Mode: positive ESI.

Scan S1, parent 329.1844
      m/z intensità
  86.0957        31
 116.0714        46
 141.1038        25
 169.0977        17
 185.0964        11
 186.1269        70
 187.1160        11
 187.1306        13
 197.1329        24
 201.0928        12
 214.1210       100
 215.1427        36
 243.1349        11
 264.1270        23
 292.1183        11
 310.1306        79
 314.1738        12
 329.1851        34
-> [M+H]+ of C14H24N4O5; a weak lead is Asn-Val-Pro, CC(C)C(NC(=O)C(N)CC(N)=O)C(=O)N1CCCC1C(=O)O or something close to it. (p = 0.50). Elutes at 1.7 min.
Chance of each structure for C14H24N4O5 [M+H]+: Asn-Val-Pro, CC(C)C(NC(=O)C(N)CC(N)=O)C(=O)N1CCCC1C(=O)O 0.43; none of these 0.57
Annotated peaks: 86.0957: C5H12N+; 116.0714: C5H10NO2+; 141.1038: C7H13N2O+; 169.0977: C8H13N2O2+; 214.1210: C9H16N3O3+; 215.1427: C10H19N2O3+; 243.1349: C11H19N2O4+; 329.1851: precursor

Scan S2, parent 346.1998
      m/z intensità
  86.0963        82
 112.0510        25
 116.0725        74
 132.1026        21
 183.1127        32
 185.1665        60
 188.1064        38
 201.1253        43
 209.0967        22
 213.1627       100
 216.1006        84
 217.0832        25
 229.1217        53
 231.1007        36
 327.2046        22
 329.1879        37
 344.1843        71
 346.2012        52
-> Likely formula C15H27N3O6 ([M+H]+, ion C15H28N3O6+). A better scan would help confirm this. (p = 0.85). Elutes at 1.8 min.
Annotated peaks: 86.0963: C5H12N+; 112.0510: C4H6N3O+; 116.0725: C5H10NO2+; 132.1026: C6H14NO2+; 183.1127: C9H15N2O2+; 185.1665: C10H21N2O+; 201.1253: C9H17N2O3+; 213.1627: C11H21N2O2+; 216.1006: C8H14N3O4+; 217.0832: C8H13N2O5+; 229.1217: C10H17N2O4+; 346.2012: precursor

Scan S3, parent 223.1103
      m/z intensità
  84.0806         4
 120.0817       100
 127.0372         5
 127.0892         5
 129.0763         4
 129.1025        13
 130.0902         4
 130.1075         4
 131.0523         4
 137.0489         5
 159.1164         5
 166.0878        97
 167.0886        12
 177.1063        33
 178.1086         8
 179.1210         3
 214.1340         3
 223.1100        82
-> [M+H]+ of C11H14N2O3; probably Glycyl-phenylalanine, NCC(=O)NC(Cc1ccccc1)C(=O)O or a near isomer. Class: Carboxylic acids and derivatives. (p = 0.89). Elutes at 1.8 min.
Chance of each structure for C11H14N2O3 [M+H]+: Glycyl-phenylalanine, NCC(=O)NC(Cc1ccccc1)C(=O)O 0.89; none of these 0.11
Annotated peaks: 84.0806: C5H10N+; 120.0817: C8H10N+; 127.0892: C6H11N2O+; 166.0878: C9H12NO2+; 223.1100: precursor

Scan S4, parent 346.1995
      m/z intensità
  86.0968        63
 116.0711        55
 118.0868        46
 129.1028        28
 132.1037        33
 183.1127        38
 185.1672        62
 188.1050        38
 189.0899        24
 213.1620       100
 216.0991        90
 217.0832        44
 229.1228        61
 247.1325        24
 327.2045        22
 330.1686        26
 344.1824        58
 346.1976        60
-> Likely formula C15H27N3O6 ([M+H]+, ion C15H28N3O6+). A better scan would help confirm this. (p = 0.85). Elutes at 1.8 min.
Annotated peaks: 86.0968: C5H12N+; 116.0711: C5H10NO2+; 118.0868: C5H12NO2+; 129.1028: C6H13N2O+; 132.1037: C6H14NO2+; 183.1127: C9H15N2O2+; 185.1672: C10H21N2O+; 188.1050: C7H14N3O3+; 189.0899: C7H13N2O4+; 213.1620: C11H21N2O2+; 216.0991: C8H14N3O4+; 217.0832: C8H13N2O5+; 247.1325: C10H19N2O5+; 330.1686: C14H24N3O6+; 346.1976: precursor

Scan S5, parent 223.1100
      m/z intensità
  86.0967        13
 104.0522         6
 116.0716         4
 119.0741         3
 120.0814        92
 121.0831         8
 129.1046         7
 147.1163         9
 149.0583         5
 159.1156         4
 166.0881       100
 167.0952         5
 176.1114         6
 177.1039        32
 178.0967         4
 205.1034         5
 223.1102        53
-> [M+H]+ of C11H14N2O3; probably Glycyl-phenylalanine, NCC(=O)NC(Cc1ccccc1)C(=O)O or a near isomer. Class: Carboxylic acids and derivatives. (p = 0.89). Elutes at 1.8 min.
Chance of each structure for C11H14N2O3 [M+H]+: Glycyl-phenylalanine, NCC(=O)NC(Cc1ccccc1)C(=O)O 0.89; none of these 0.11
Annotated peaks: 86.0967: C5H12N+; 104.0522: C7H6N+; 116.0716: C5H10NO2+; 120.0814: C8H10N+; 166.0881: C9H12NO2+; 177.1039: C10H13N2O+; 223.1102: precursor

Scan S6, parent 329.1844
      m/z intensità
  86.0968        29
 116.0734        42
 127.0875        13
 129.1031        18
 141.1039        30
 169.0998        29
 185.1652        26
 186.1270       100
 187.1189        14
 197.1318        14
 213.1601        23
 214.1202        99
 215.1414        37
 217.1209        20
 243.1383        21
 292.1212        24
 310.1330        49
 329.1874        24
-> Likely formula C14H24N4O5 ([M+H]+, ion C14H25N4O5+). (p = 0.74). Elutes at 1.8 min.
Chance of each structure for C14H24N4O5 [M+H]+: Asn-Val-Pro, CC(C)C(NC(=O)C(N)CC(N)=O)C(=O)N1CCCC1C(=O)O 0.19; none of these 0.81
Annotated peaks: 86.0968: C5H12N+; 116.0734: C5H10NO2+; 127.0875: C6H11N2O+; 129.1031: C6H13N2O+; 141.1039: C7H13N2O+; 169.0998: C8H13N2O2+; 185.1652: C10H21N2O+; 187.1189: C7H15N4O2+; 197.1318: C10H17N2O2+; 213.1601: C11H21N2O2+; 214.1202: C9H16N3O3+; 215.1414: C10H19N2O3+; 217.1209: C9H17N2O4+; 329.1874: precursor

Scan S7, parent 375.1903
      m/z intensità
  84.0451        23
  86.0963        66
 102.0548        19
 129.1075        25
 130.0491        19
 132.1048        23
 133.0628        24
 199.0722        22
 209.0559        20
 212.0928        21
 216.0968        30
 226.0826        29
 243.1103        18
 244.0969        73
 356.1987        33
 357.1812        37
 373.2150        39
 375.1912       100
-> Likely formula C15H26N4O7 ([M+H]+, ion C15H27N4O7+). A better scan would help confirm this. (p = 0.84). Elutes at 1.8 min.
Annotated peaks: 84.0451: C4H6NO+; 86.0963: C5H12N+; 102.0548: C4H8NO2+; 132.1048: C6H14NO2+; 133.0628: C4H9N2O3+; 199.0722: C8H11N2O4+; 212.0928: C10H14NO4+; 226.0826: C9H12N3O4+; 243.1103: C9H15N4O4+; 357.1812: C15H25N4O6+; 375.1912: precursor

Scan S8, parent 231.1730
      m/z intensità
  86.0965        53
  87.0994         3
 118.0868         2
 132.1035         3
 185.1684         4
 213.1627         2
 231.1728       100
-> [M+H]+ of C11H22N2O3; a weak lead is H-Ile-Val-OH, CCC(C)C(N)C(=O)NC(C(=O)O)C(C)C or something close to it. Class: Carboxylic acids and derivatives. (p = 0.50). Elutes at 1.8 min.
Chance of each structure for C11H22N2O3 [M+H]+: H-Ile-Val-OH, CCC(C)C(N)C(=O)NC(C(=O)O)C(C)C 0.50; Leucylvaline, CC(C)CC(N)C(=O)NC(C(=O)O)C(C)C 0.06; none of these 0.44
Annotated peaks: 86.0965: C5H12N+; 118.0868: C5H12NO2+; 132.1035: C6H14NO2+; 185.1684: C10H21N2O+; 231.1728: precursor

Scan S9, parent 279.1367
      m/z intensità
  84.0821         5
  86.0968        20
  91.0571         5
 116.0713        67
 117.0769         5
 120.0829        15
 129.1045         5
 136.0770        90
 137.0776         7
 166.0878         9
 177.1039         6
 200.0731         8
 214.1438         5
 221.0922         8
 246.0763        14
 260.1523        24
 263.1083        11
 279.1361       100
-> [M+H]+ of C14H18N2O4; a weak lead is tyrosyl-proline, NC(Cc1ccc(O)cc1)C(=O)N1CCCC1C(=O)O or something close to it. Class: Carboxylic acids and derivatives. (p = 0.65). Elutes at 1.8 min.
Chance of each structure for C14H18N2O4 [M+H]+: tyrosyl-proline, NC(Cc1ccc(O)cc1)C(=O)N1CCCC1C(=O)O 0.65; none of these 0.35
Annotated peaks: 84.0821: C5H10N+; 86.0968: C5H12N+; 116.0713: C5H10NO2+; 120.0829: C8H10N+; 129.1045: C6H13N2O+; 136.0770: C8H10NO+; 166.0878: C9H12NO2+; 177.1039: C10H13N2O+; 200.0731: C12H10NO2+; 221.0922: C11H13N2O3+; 279.1361: precursor

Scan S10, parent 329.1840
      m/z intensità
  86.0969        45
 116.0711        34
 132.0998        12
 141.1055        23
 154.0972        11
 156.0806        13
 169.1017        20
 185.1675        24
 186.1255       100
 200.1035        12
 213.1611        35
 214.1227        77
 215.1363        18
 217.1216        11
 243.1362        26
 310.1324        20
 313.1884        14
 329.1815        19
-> Likely formula C14H24N4O5 ([M+H]+, ion C14H25N4O5+). (p = 0.74). Elutes at 1.8 min.
Chance of each structure for C14H24N4O5 [M+H]+: Asn-Val-Pro, CC(C)C(NC(=O)C(N)CC(N)=O)C(=O)N1CCCC1C(=O)O 0.19; none of these 0.81
Annotated peaks: 86.0969: C5H12N+; 116.0711: C5H10NO2+; 154.0972: C7H12N3O+; 156.0806: C11H10N+; 185.1675: C10H21N2O+; 186.1255: C8H16N3O2+; 200.1035: C8H14N3O3+; 213.1611: C11H21N2O2+; 217.1216: C9H17N2O4+; 243.1362: C11H19N2O4+; 329.1815: precursor

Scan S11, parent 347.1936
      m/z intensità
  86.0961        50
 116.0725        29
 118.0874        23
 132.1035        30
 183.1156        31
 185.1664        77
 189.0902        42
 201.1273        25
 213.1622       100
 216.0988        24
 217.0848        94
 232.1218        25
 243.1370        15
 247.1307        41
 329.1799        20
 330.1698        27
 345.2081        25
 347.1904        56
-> Likely formula C14H26N4O6 ([M+H]+, ion C14H27N4O6+). A better scan would help confirm this. (p = 0.78). Elutes at 1.8 min.
Annotated peaks: 86.0961: C5H12N+; 116.0725: C5H10NO2+; 118.0874: C5H12NO2+; 132.1035: C6H14NO2+; 183.1156: C9H15N2O2+; 185.1664: C10H21N2O+; 189.0902: C7H13N2O4+; 213.1622: C11H21N2O2+; 216.0988: C8H14N3O4+; 217.0848: C8H13N2O5+; 232.1218: C10H18NO5+; 243.1370: C11H19N2O4+; 247.1307: C10H19N2O5+; 330.1698: C14H24N3O6+

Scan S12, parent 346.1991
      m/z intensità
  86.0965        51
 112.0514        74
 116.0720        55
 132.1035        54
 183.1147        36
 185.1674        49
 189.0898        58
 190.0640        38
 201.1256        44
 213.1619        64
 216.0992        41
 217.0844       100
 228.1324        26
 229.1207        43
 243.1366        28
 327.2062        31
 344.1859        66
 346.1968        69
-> Likely formula C15H27N3O6 ([M+H]+, ion C15H28N3O6+). A better scan would help confirm this. (p = 0.89). Elutes at 1.8 min.
Annotated peaks: 86.0965: C5H12N+; 112.0514: C4H6N3O+; 116.0720: C5H10NO2+; 132.1035: C6H14NO2+; 183.1147: C9H15N2O2+; 185.1674: C10H21N2O+; 189.0898: C7H13N2O4+; 201.1256: C9H17N2O3+; 213.1619: C11H21N2O2+; 216.0992: C8H14N3O4+; 217.0844: C8H13N2O5+; 229.1207: C10H17N2O4+; 243.1366: C11H19N2O4+; 346.1968: precursor

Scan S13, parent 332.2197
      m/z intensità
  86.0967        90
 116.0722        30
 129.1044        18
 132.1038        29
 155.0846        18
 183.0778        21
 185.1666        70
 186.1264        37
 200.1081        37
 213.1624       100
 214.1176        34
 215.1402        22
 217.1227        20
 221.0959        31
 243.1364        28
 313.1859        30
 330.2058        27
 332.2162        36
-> Likely formula C15H29N3O5 ([M+H]+, ion C15H30N3O5+). A better scan would help confirm this. (p = 0.81). Elutes at 1.8 min.
Annotated peaks: 86.0967: C5H12N+; 116.0722: C5H10NO2+; 129.1044: C6H13N2O+; 132.1038: C6H14NO2+; 155.0846: C7H11N2O2+; 185.1666: C10H21N2O+; 186.1264: C8H16N3O2+; 200.1081: C13H14NO+; 213.1624: C11H21N2O2+; 215.1402: C10H19N2O3+; 243.1364: C11H19N2O4+

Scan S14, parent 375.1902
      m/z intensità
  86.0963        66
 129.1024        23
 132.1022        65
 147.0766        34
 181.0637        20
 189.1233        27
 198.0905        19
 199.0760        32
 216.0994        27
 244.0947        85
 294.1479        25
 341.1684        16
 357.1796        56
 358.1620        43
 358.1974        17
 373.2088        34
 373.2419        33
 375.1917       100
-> Likely formula C15H26N4O7 ([M+H]+, ion C15H27N4O7+). A better scan would help confirm this. (p = 0.87). Elutes at 1.8 min.
Annotated peaks: 86.0963: C5H12N+; 129.1024: C6H13N2O+; 132.1022: C6H14NO2+; 147.0766: C5H11N2O3+; 181.0637: C8H9N2O3+; 189.1233: C8H17N2O3+; 199.0760: C13H11O2+; 216.0994: C8H14N3O4+; 244.0947: C9H14N3O5+; 294.1479: C14H20N3O4+; 357.1796: C15H25N4O6+; 358.1620: C15H24N3O7+; 375.1917: precursor

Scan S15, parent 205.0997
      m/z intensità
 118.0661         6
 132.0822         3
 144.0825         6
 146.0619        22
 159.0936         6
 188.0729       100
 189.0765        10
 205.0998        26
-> [M+H]+ of C11H12N2O2, probably Tryptophan, NC(Cc1c[nH]c2ccccc12)C(=O)O. Class: Indoles and derivatives. (p = 0.84). Elutes at 1.9 min.
Chance of each structure for C11H12N2O2 [M+H]+: Tryptophan, NC(Cc1c[nH]c2ccccc12)C(=O)O 0.84; none of these 0.16
Annotated peaks: 118.0661: C8H8N+ (*c1c[nH]c2ccccc12); 144.0825: C10H10N+; 146.0619: C9H8NO+; 159.0936: C10H11N2+ tryptophan immonium; 188.0729: C11H10NO2+; 205.0998: precursor

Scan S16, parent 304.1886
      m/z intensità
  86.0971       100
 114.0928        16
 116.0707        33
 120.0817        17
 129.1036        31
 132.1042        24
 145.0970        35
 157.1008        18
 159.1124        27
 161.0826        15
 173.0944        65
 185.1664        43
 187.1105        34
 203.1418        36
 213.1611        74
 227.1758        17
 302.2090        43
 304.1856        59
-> Tentative composition C13H26N3O5+. A better scan would help confirm this. (p = 0.62). Elutes at 1.9 min.
Chance of each structure for C13H25N3O5 [M+H]+: Thr-Ala-Leu, CC(C)CC(NC(=O)C(C)NC(=O)C(N)C(C)O)C(=O)O 0.08; Thr-Ala-Ile, CCC(C)C(NC(=O)C(C)NC(=O)C(N)C(C)O)C(=O)O 0.05; none of these 0.87
Annotated peaks: 86.0971: C5H12N+; 114.0928: C6H12NO+; 116.0707: C5H10NO2+; 120.0817: C8H10N+; 129.1036: C6H13N2O+; 132.1042: C6H14NO2+; 145.0970: C6H13N2O2+; 157.1008: C12H13+; 159.1124: C7H15N2O2+; 161.0826: C7H13O4+; 173.0944: C7H13N2O3+; 185.1664: C10H21N2O+; 187.1105: C8H15N2O3+; 203.1418: C9H19N2O3+; 213.1611: C11H21N2O2+; 227.1758: C12H23N2O2+; 304.1856: precursor

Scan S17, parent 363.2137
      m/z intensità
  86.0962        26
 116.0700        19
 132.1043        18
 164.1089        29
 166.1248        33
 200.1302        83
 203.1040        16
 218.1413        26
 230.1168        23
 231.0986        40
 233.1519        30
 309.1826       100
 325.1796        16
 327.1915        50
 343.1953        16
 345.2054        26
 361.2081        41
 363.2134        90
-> Tentative composition C16H31N2O7+. A better scan would help confirm this. (p = 0.73). Elutes at 1.9 min.
Annotated peaks: 86.0962: C5H12N+; 116.0700: C5H10NO2+; 132.1043: C6H14NO2+; 164.1089: C10H14NO+; 166.1248: C10H16NO+; 200.1302: C10H18NO3+; 203.1040: C8H15N2O4+; 218.1413: C10H20NO4+; 231.0986: C9H15N2O5+; 233.1519: C10H21N2O4+; 309.1826: C16H25N2O4+; 327.1915: C16H27N2O5+; 345.2054: C16H29N2O6+

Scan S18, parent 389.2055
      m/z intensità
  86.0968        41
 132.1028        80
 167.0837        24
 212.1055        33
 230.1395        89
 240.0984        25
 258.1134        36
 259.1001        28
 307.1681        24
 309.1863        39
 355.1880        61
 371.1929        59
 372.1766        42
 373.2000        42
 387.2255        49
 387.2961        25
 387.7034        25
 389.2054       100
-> Tentative composition C16H29N4O7+. A better scan would help confirm this. (p = 0.88). Elutes at 1.9 min.
Annotated peaks: 86.0968: C5H12N+; 132.1028: C6H14NO2+; 167.0837: C8H11N2O2+; 212.1055: C9H14N3O3+; 230.1395: C11H20NO4+; 240.0984: C10H14N3O4+; 371.1929: C16H27N4O6+; 372.1766: C16H26N3O7+; 389.2054: precursor

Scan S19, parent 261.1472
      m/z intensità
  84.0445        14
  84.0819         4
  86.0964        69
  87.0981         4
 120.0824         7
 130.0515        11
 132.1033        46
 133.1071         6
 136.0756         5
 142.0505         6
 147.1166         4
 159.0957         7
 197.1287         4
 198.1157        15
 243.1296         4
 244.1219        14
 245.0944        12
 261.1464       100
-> [M+H]+ of C11H20N2O5; a weak lead is gamma-Glutamylleucine, CC(C)CC(NC(=O)CCC(N)C(=O)O)C(=O)O or something close to it. (p = 0.63). Elutes at 1.9 min.
Chance of each structure for C11H20N2O5 [M+H]+: gamma-Glutamylleucine, CC(C)CC(NC(=O)CCC(N)C(=O)O)C(=O)O 0.36; gamma-Glu-Ile, CCC(C)C(NC(=O)CCC(N)C(=O)O)C(=O)O 0.11; 2-[[(4S)-4-amino-4-carboxybutanoyl]amino]hexanoic acid, CCCCC(NC(=O)CCC(N)C(=O)O)C(=O)O 0.03; none of these 0.50
Annotated peaks: 84.0445: C4H6NO+; 84.0819: C5H10N+; 86.0964: C5H12N+; 120.0824: C8H10N+; 130.0515: C5H8NO3+; 132.1033: C6H14NO2+; 136.0756: C8H10NO+; 142.0505: C6H8NO3+; 197.1287: C10H17N2O2+; 198.1157: C10H16NO3+; 244.1219: C11H18NO5+; 261.1464: precursor

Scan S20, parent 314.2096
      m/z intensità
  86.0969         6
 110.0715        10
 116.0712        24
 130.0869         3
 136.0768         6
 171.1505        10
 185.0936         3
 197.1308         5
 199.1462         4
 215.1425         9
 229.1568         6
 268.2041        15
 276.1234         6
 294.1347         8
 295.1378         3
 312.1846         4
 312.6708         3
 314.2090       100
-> Tentative composition C15H28N3O4+. A better scan would help confirm this. (p = 0.72). Elutes at 1.9 min.
Annotated peaks: 86.0969: C5H12N+; 110.0715: C5H8N3+; 116.0712: C5H10NO2+; 130.0869: C6H12NO2+; 136.0768: C8H10NO+; 171.1505: C9H19N2O+; 185.0936: C8H13N2O3+; 197.1308: C10H17N2O2+; 199.1462: C10H19N2O2+; 215.1425: C10H19N2O3+; 229.1568: C11H21N2O3+; 268.2041: C14H26N3O2+; 314.2090: precursor

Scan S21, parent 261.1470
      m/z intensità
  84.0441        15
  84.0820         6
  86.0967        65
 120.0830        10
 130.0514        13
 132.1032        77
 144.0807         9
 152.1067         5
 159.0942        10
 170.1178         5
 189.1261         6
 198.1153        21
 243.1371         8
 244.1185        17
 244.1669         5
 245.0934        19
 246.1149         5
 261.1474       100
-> [M+H]+ of C11H20N2O5; a weak lead is gamma-Glutamylleucine, CC(C)CC(NC(=O)CCC(N)C(=O)O)C(=O)O or something close to it. Class: Carboxylic acids and derivatives. (p = 0.58). Elutes at 1.9 min.
Chance of each structure for C11H20N2O5 [M+H]+: gamma-Glutamylleucine, CC(C)CC(NC(=O)CCC(N)C(=O)O)C(=O)O 0.33; gamma-Glu-Ile, CCC(C)C(NC(=O)CCC(N)C(=O)O)C(=O)O 0.18; 2-[[(4S)-4-amino-4-carboxybutanoyl]amino]hexanoic acid, CCCCC(NC(=O)CCC(N)C(=O)O)C(=O)O 0.09; Glu-Leu, CC(C)CC(NC(=O)C(N)CCC(=O)O)C(=O)O 0.04; none of these 0.36
Annotated peaks: 84.0441: C4H6NO+; 84.0820: C5H10N+; 86.0967: C5H12N+; 120.0830: C8H10N+; 130.0514: C5H8NO3+; 132.1032: C6H14NO2+; 144.0807: C10H10N+; 152.1067: C9H14NO+; 159.0942: C10H11N2+; 170.1178: C9H16NO2+; 189.1261: C8H17N2O3+; 198.1153: C10H16NO3+; 243.1371: C11H19N2O4+; 244.1185: C11H18NO5+; 261.1474: precursor

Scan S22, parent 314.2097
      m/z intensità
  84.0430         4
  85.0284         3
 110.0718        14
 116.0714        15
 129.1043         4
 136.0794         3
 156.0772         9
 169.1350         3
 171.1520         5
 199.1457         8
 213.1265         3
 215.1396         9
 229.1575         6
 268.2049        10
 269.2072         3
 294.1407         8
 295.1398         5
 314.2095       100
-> Tentative composition C15H28N3O4+. A better scan would help confirm this. (p = 0.68). Elutes at 1.9 min.
Annotated peaks: 85.0284: C4H5O2+; 110.0718: C5H8N3+; 116.0714: C5H10NO2+; 129.1043: C6H13N2O+; 156.0772: C6H10N3O2+; 169.1350: C9H17N2O+; 171.1520: C9H19N2O+; 199.1457: C10H19N2O2+; 213.1265: C10H17N2O3+; 215.1396: C10H19N2O3+; 229.1575: C11H21N2O3+; 268.2049: C14H26N3O2+; 314.2095: precursor

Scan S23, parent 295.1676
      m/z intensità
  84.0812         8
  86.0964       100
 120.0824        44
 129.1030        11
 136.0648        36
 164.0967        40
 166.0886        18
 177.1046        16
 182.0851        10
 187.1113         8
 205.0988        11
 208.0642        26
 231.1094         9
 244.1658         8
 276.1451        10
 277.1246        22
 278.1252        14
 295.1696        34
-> [M+H]+ of C15H22N2O4; probably H-Leu-Tyr-OH, CC(C)CC(N)C(=O)NC(Cc1ccc(O)cc1)C(=O)O or a near isomer. Class: Carboxylic acids and derivatives. (p = 0.77). Elutes at 2.0 min.
Chance of each structure for C15H22N2O4 [M+H]+: H-Leu-Tyr-OH, CC(C)CC(N)C(=O)NC(Cc1ccc(O)cc1)C(=O)O 0.19; Ile-Tyr, CCC(C)C(N)C(=O)NC(Cc1ccc(O)cc1)C(=O)O 0.10; none of these 0.71
Annotated peaks: 84.0812: C5H10N+; 86.0964: C5H12N+; 120.0824: C8H10N+; 129.1030: C6H13N2O+; 166.0886: C9H12NO2+; 177.1046: C10H13N2O+; 205.0988: C11H13N2O2+; 208.0642: C10H10NO4+; 295.1696: precursor

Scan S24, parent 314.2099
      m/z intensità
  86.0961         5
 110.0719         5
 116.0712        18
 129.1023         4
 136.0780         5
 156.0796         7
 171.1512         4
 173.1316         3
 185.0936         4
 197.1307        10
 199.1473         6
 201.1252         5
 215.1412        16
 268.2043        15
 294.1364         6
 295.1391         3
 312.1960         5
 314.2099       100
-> Tentative composition C15H28N3O4+. A better scan would help confirm this. (p = 0.73). Elutes at 2.0 min.
Annotated peaks: 86.0961: C5H12N+; 110.0719: C5H8N3+; 116.0712: C5H10NO2+; 129.1023: C6H13N2O+; 136.0780: C8H10NO+; 171.1512: C9H19N2O+; 173.1316: C8H17N2O2+; 185.0936: C8H13N2O3+; 197.1307: C10H17N2O2+; 199.1473: C10H19N2O2+; 201.1252: C9H17N2O3+; 215.1412: C10H19N2O3+; 268.2043: C14H26N3O2+; 314.2099: precursor

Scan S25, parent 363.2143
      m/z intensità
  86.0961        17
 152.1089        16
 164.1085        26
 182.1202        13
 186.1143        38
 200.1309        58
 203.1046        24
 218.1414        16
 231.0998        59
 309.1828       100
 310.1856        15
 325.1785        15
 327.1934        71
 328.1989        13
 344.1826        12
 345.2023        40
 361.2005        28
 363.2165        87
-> Tentative composition C16H31N2O7+. A better scan would help confirm this. (p = 0.76). Elutes at 2.0 min.
Annotated peaks: 86.0961: C5H12N+; 152.1089: C9H14NO+; 164.1085: C10H14NO+; 182.1202: C10H16NO2+; 186.1143: C9H16NO3+; 200.1309: C10H18NO3+; 203.1046: C8H15N2O4+; 218.1414: C10H20NO4+; 231.0998: C9H15N2O5+; 309.1828: C16H25N2O4+; 327.1934: C16H27N2O5+; 345.2023: C16H29N2O6+; 363.2165: precursor

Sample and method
Organism or sample type: Mus musculus
MS platform: maXis
Sample: method: reverse phase C18, ESI positive, maXis Impact HD; material: feces; extract: ethanol-water (9:1); strain: C57Bl/6; genotype: Cd8a knockout; health: NASH, HCC, CD8KO; treatment: high-fat diet; antibiotics: none; time: 11 months
Project: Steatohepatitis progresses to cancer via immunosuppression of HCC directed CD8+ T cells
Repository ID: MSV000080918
